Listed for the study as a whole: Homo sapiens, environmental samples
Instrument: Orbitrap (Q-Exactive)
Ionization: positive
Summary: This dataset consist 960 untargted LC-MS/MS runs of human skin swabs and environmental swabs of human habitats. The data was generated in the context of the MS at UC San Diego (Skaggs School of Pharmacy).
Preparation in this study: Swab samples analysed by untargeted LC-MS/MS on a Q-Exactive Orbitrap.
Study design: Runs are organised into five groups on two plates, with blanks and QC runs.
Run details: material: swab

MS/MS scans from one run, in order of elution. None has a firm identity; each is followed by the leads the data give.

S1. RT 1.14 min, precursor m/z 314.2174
85.066  6 / 87.045  100 <C4H7O2+> / 89.060  14 <C4H9O2+> / 95.051  6 / 102.093  5 / 103.041  6 / 105.035  8 / 114.092  14 / 131.070  20 <C6H11O3+> / 133.087  8 / 149.060  38 <C9H9O2+> / 159.065  18 <C7H11O4+> / 175.096  11 / 176.092  19 / 212.131  7 / 216.123  74 <C10H18NO4+ (C3H14O3 lost)> / 219.122  29 <C10H19O5+ (C3H13NO2 lost)> / 237.133  16 <C10H21O6+ (C3H11NO lost)>
Best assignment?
Best ion formula, uncertain: C13H32NO7+. A better scan would help confirm this.

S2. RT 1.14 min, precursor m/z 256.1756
87.056  19 / 89.060  100 <C4H9O2+> / 95.050  13 <C6H7O+> / 97.065  10 <C6H9O+> / 99.044  13 <C5H7O2+> / 109.065  16 <C7H9O+> / 111.081  13 <C7H11O+> / 123.082  10 / 123.118  10 / 133.086  64 / 154.123  13 <C9H16NO+> / 177.115  10 / 193.089  12 / 212.131  12 / 216.054  13 / 239.149  70 <C10H23O6+ (NH3 lost)> / 240.127  12 / 240.157  10
Best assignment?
Best ion formula, uncertain: C10H26NO6+.
Possible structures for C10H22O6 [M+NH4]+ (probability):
- pentaethylene glycol, OCCOCCOCCOCCOCCO (0.15)
- none of these (0.85)

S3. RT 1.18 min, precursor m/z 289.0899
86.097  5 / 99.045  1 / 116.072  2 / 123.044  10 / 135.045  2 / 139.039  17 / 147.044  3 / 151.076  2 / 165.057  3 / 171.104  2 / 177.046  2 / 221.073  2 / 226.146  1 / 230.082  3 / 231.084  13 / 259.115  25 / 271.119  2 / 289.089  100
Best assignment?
By mass alone: 123.044 C7H7O2+, 86.097 C5H12N+.

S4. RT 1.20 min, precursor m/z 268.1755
87.045  21 <C4H7O2+> / 89.060  47 <C4H9O2+> / 95.050  5 / 99.046  5 / 103.039  100 <C4H7O3+> / 103.076  15 <C5H11O2+> / 107.072  6 / 119.072  5 / 121.086  23 <C5H13O3+> / 131.070  23 <C6H11O3+> / 133.086  47 / 147.065  14 <C6H11O4+> / 151.098  5 / 207.123  34 <C9H19O5+ (C2H7NO lost)> / 223.118  15 <C9H19O6+ (C2H7N lost)> / 235.117  20 / 251.105  7 / 253.128  44
What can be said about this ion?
Likely formula C11H22O6 ([M+NH4]+, ion C11H26NO6+).

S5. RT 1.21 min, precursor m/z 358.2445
85.030  29 / 86.098  27 / 87.057  19 / 89.060  83 <C4H9O2+> / 101.060  54 <C5H9O2+> / 102.091  52 / 113.072  10 / 116.072  8 / 130.098  8 / 133.086  67 / 145.051  21 / 145.086  40 <C7H13O3+> / 151.098  22 / 156.077  33 / 163.098  8 <C7H15O4+> / 203.116  21 / 313.185  100 <C13H29O8+ (C2H7N lost)> / 314.192  17
What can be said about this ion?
Best ion formula, uncertain: C15H36NO8+. A better scan would help confirm this.

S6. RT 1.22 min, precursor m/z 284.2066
87.045  29 <C4H7O2+> / 89.060  65 <C4H9O2+> / 103.039  67 <C4H7O3+> / 103.076  22 <C5H11O2+> / 119.070  11 <C5H11O3+> / 131.070  5 <C6H11O3+> / 133.086  51 / 147.065  10 <C6H11O4+> / 151.096  5 <C6H15O4+> / 163.097  5 / 177.112  9 / 191.092  6 / 219.122  5 / 221.102  32 / 222.109  5 / 239.149  100 <C10H23O6+ (C2H7N lost)> / 240.152  13 / 267.107  5
What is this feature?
Likely formula C12H26O6 ([M+NH4]+, ion C12H30NO6+).

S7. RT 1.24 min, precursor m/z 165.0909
79.055  4 <C6H7+ (C4H6O2 lost)> / 81.070  5 <C6H9+ (C4H4O2 lost)> / 84.960  22 / 91.055  6 <C7H7+ (C3H6O2 lost)> / 93.070  8 <C7H9+ (C3H4O2 lost)> / 95.049  5 <C6H7O+ (C4H6O lost)> / 95.086  9 <C7H11+ (C3H2O2 lost)> / 107.086  8 <C8H11+ (C2H2O2 lost)> / 109.065  7 <C7H9O+ (C3H4O lost)> / 119.086  5 <C9H11+ (CH2O2 lost)> / 121.065  12 <C8H9O+ (C2H4O lost)> / 123.081  100 <C8H11O+ (C2H2O lost)> / 124.085  10 / 141.979  7 / 142.969  4 / 147.081  6 <C10H11O+ (H2O lost)> / 149.060  6 <C9H9O2+ (CH4 lost)> / 165.091  7 <C10H13O2+ (precursor)>
What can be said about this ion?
Likely formula C10H12O2 ([M+H]+, ion C10H13O2+).

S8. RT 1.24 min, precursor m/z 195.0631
89.060  95 <C4H9O2+> / 93.070  23 <C7H9+> / 105.070  21 / 107.049  20 <C7H7O+ (CH5NaO3 lost)> / 107.086  46 / 109.065  35 <C7H9O+ (CH3NaO3 lost)> / 121.065  24 <C8H9O+ (H3NaO3 lost)> / 123.081  21 / 131.085  19 / 133.086  29 / 135.044  44 <C8H7O2+ (H5NaO2 lost)> / 135.080  31 / 137.060  37 <C8H9O2+ (H3NaO2 lost)> / 149.060  22 / 149.096  39 / 151.076  40 / 177.091  32 / 195.063  100 <C8H12NaO4+ (precursor)>
Which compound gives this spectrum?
Best ion formula, uncertain: C8H12NaO4+. A better scan would help confirm this.

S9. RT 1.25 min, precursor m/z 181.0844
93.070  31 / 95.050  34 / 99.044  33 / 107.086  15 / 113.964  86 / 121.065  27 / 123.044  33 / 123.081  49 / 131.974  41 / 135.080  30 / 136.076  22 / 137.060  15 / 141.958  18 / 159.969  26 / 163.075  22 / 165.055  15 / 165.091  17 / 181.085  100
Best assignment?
Best ion formula, uncertain: C8H14NaO3+. The call may need more than this one scan.

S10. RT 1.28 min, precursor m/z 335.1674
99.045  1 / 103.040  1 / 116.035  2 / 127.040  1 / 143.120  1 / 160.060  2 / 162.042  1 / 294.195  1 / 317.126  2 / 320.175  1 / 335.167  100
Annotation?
Ion formula C13H28NaO8+; adduct and structure open. This ion alone may not settle the call.

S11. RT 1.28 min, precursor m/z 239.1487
89.060  100 <C4H9O2+ (*CCOCCO)> / 90.063  4 / 95.050  4 <C6H7O+> / 99.045  5 <C5H7O2+> / 103.039  16 <C4H7O3+> / 103.076  55 <C5H11O2+> / 109.065  5 <C7H9O+> / 123.081  4 <C8H11O+> / 133.086  45 / 134.089  4 / 163.075  4 / 165.112  7 <C7H17O4+ (*COCCOCCOCCO)> / 177.112  6 / 179.072  6 / 181.085  5 / 195.123  18 <C8H19O5+ (C2H4O lost)> / 223.120  8 / 239.149  11 <C10H23O6+ (precursor)>
What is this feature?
Likely pentaethylene glycol, OCCOCCOCCOCCOCCO (C10H22O6, [M+H]+).
Possible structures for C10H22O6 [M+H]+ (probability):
- pentaethylene glycol, OCCOCCOCCOCCOCCO (0.75)
- none of these (0.25)

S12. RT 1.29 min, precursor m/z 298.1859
87.045  100 <C4H7O2+> / 88.040  56 / 89.060  94 <C4H9O2+> / 95.051  12 / 99.045  12 / 103.039  58 <C4H7O3+> / 113.071  24 / 121.086  17 <C5H13O3+> / 130.099  12 / 131.070  24 <C6H11O3+> / 133.086  78 / 143.118  17 / 156.077  17 / 207.123  34 <C9H19O5+ (C3H9NO2 lost)> / 235.121  17 / 239.149  92 <C10H23O6+ (C2H5NO lost)> / 253.128  61 <C10H21O7+ (C2H7N lost)> / 281.140  12
What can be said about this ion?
Best ion formula, uncertain: C12H28NO7+.

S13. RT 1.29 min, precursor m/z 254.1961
81.071  6 / 87.045  16 <C4H7O2+> / 87.057  7 / 89.060  64 <C4H9O2+> / 95.050  8 / 95.087  5 / 99.045  7 / 103.039  15 <C4H7O3+> / 103.076  49 <C5H11O2+> / 109.065  9 <C7H9O+> / 133.086  49 / 147.101  10 / 151.098  9 / 209.138  100 <C9H21O5+ (C2H7N lost)> / 210.142  14 / 237.091  5 / 239.148  36 / 254.197  14 <C11H28NO5+ (precursor)>
Which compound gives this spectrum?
Best ion formula, uncertain: C11H28NO5+.

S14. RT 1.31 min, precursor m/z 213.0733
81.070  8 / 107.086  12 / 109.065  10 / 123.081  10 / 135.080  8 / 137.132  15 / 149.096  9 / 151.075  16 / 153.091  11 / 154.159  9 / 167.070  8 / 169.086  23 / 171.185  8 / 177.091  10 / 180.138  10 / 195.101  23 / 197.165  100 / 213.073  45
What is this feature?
Best ion formula, uncertain: C8H14NaO5+. This ion alone may not settle the call. Some main peaks are unassigned, so the spectrum may be mixed.

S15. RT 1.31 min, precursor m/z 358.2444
85.030  15 / 86.098  13 / 87.045  11 <C4H7O2+> / 89.060  70 <C4H9O2+> / 101.060  57 <C5H9O2+> / 102.092  42 / 123.118  12 / 127.040  11 / 133.086  40 / 145.050  8 <C6H9O4+> / 145.086  43 <C7H13O3+> / 151.098  13 / 156.078  17 / 163.098  9 / 177.115  12 / 207.125  12 / 313.185  100 <C13H29O8+ (C2H7N lost)> / 314.189  20
What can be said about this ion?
Best ion formula, uncertain: C15H36NO8+. A better scan would help confirm this.

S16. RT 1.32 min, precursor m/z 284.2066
87.045  51 <C4H7O2+> / 89.060  67 <C4H9O2+> / 90.064  5 / 103.039  8 <C4H7O3+> / 131.070  10 <C6H11O3+> / 133.086  60 / 134.091  6 / 151.096  6 <C6H15O4+> / 177.112  14 / 195.126  5 / 217.016  11 / 218.995  7 / 219.123  13 / 237.137  5 / 239.149  100 <C10H23O6+ (C2H7N lost)> / 240.152  15 / 262.017  6 / 263.024  5
Identity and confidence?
Best ion formula, uncertain: C12H30NO6+.
Possible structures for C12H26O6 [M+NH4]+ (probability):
- 3,6,9,12,15-Pentaoxaheptadecan-1-ol, CCOCCOCCOCCOCCOCCO (0.18)
- CCOC(COCCOCCOCCO)OCC (in silico) (0.03)
- none of these (0.79)

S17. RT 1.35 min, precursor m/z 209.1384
89.060  62 <C4H9O2+> / 93.070  5 <C7H9+> / 95.050  5 <C6H7O+> / 99.044  4 <C5H7O2+> / 103.076  100 <C5H11O2+> / 104.079  7 / 105.034  6 / 109.065  7 <C7H9O+> / 109.101  5 <C8H13+> / 121.065  8 <C8H9O+ (CH12O4 lost)> / 123.081  5 <C8H11O+ (CH10O4 lost)> / 133.086  23 / 147.082  5 / 147.103  6 / 149.060  11 / 151.075  9 / 165.091  4 / 209.141  9 <C9H21O5+ (precursor)>
What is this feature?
[M+H]+ of C9H20O5; best candidate, uncertain: COCCOCCOCCOCCO.
Possible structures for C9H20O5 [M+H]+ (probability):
- COCCOCCOCCOCCO (0.54)
- none of these (0.46)

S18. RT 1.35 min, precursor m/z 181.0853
93.070  46 <C7H9+ (C3H4O3 lost)> / 95.050  45 <C6H7O+ (C4H6O2 lost)> / 95.086  24 <C7H11+ (C3H2O3 lost)> / 97.065  22 <C6H9O+ (C4H4O2 lost)> / 99.044  49 <C5H7O2+ (C5H6O lost)> / 113.964  94 / 121.065  30 <C8H9O+ (C2H4O2 lost)> / 123.044  37 <C7H7O2+ (C3H6O lost)> / 123.081  100 <C8H11O+ (C2H2O2 lost)> / 125.060  35 <C7H9O2+ (C3H4O lost)> / 131.974  43 / 135.080  44 <C9H11O+ (CH2O2 lost)> / 137.096  23 <C9H13O+ (CO2 lost)> / 141.959  21 / 159.969  27 / 163.075  27 <C10H11O2+ (H2O lost)> / 165.091  42 / 181.085  82 <C10H13O3+ (precursor)>
Identity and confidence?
Best ion formula, uncertain: C10H13O3+.

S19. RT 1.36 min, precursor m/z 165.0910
81.070  4 <C6H9+ (C4H4O2 lost)> / 84.960  12 / 93.070  6 <C7H9+ (C3H4O2 lost)> / 95.086  8 <C7H11+ (C3H2O2 lost)> / 107.086  8 <C8H11+ (C2H2O2 lost)> / 109.065  9 <C7H9O+ (C3H4O lost)> / 119.086  5 <C9H11+ (CH2O2 lost)> / 121.065  5 <C8H9O+ (C2H4O lost)> / 123.081  100 <C8H11O+ (C2H2O lost)> / 124.084  10 / 141.979  4 / 147.080  5 <C10H11O+ (H2O lost)> / 165.091  7 <C10H13O2+ (precursor)>
What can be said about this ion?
Likely formula C10H12O2 ([M+H]+, ion C10H13O2+).

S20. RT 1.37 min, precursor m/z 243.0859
81.070  19 <C6H9+> / 95.050  20 <C6H7O+> / 95.086  16 <C7H11+> / 102.092  39 / 109.065  15 <C7H9O+> / 123.044  17 <C7H7O2+> / 137.060  19 <C8H9O2+> / 137.132  70 / 140.047  60 <C7H8O3+•> / 155.070  100 <C8H11O3+ (C3H4O3 lost)> / 165.055  20 <C9H9O3+ (C2H6O3 lost)> / 179.070  15 <C10H11O3+ (CH2O2 + H2O lost)> / 181.049  64 <C9H9O4+ (C2H6O2 lost)> / 193.049  28 <C10H9O4+ (CH6O2 lost)> / 195.065  15 <C10H11O4+ (CH4O2 lost)> / 207.065  28 <C11H11O4+ (2 H2O lost)> / 225.079  18 / 243.085  25 <C11H15O6+ (precursor)>
Identity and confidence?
[M+H]+ of C11H14O6; best candidate, uncertain: 2,3-dihydroxy-1-(4-hydroxy-3,5-dimethoxyphenyl)propan-1-one, COc1cc(C(=O)C(O)CO)cc(OC)c1O.
Possible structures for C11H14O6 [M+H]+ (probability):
- 2,3-dihydroxy-1-(4-hydroxy-3,5-dimethoxyphenyl)propan-1-one, COc1cc(C(=O)C(O)CO)cc(OC)c1O (0.58)
- methyl 2-hydroxy-2-(4-hydroxy-3,5-dimethoxyphenyl)acetate, COC(=O)C(O)c1cc(OC)c(O)c(OC)c1 (0.03)
- none of these (0.39)

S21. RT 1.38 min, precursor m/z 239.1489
89.060  100 <C4H9O2+> / 95.050  8 <C6H7O+> / 99.044  9 <C5H7O2+> / 103.039  21 <C4H7O3+> / 103.076  74 <C5H11O2+> / 109.065  8 <C7H9O+> / 123.081  7 <C8H11O+> / 133.086  45 / 135.081  8 <C9H11O+> / 151.075  7 <C9H11O2+ (CH12O4 lost)> / 163.078  8 / 165.112  13 <C7H17O4+ (C3H6O2 lost)> / 179.070  7 / 181.086  13 / 195.125  12 / 221.084  7 / 223.120  8 / 239.152  11 <C10H23O6+ (precursor)>
Which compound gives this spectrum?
Likely formula C10H22O6 ([M+H]+, ion C10H23O6+).
Possible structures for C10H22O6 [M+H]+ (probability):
- pentaethylene glycol, OCCOCCOCCOCCOCCO (0.43)
- none of these (0.57)

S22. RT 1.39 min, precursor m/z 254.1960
87.045  10 <C4H7O2+> / 89.060  37 <C4H9O2+> / 95.051  5 / 97.066  4 / 99.046  5 / 103.039  11 <C4H7O3+> / 103.076  45 <C5H11O2+> / 133.086  27 / 147.102  5 / 151.099  7 / 177.114  4 / 209.138  100 <C9H21O5+ (C2H7N lost)> / 210.145  13 / 237.091  4 / 239.149  9 / 254.196  18 <C11H28NO5+ (precursor)>
Best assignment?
Likely formula C11H24O5 ([M+NH4]+, ion C11H28NO5+).
Possible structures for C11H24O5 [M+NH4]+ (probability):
- 1-[2-[2-(2-ethoxyethoxy)ethoxy]ethoxy]-2-methoxyethane, CCOCCOCCOCCOCCOC (0.21)
- none of these (0.79)

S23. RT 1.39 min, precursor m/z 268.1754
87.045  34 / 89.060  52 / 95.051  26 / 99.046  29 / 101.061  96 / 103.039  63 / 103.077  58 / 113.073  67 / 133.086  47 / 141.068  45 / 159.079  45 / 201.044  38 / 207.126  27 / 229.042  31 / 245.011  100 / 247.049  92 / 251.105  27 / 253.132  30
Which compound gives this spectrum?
Best ion formula, uncertain: C11H26NO6+. A better scan would help confirm this. Some main peaks are unassigned, so the spectrum may be mixed.

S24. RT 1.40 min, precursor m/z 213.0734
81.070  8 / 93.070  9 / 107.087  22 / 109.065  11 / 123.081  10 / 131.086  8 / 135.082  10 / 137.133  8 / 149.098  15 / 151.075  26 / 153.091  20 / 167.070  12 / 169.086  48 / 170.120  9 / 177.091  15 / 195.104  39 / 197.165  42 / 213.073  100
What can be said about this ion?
Best ion formula, uncertain: C8H14NaO5+. This ion alone may not settle the call.

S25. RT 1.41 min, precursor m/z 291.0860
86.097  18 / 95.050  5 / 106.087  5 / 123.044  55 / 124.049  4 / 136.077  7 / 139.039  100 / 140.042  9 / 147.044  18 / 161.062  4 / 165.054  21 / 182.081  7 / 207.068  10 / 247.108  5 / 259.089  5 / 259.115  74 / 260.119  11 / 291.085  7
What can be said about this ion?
By mass alone: 123.044 C7H7O2+, 106.087 C4H12NO2+, 86.097 C5H12N+.
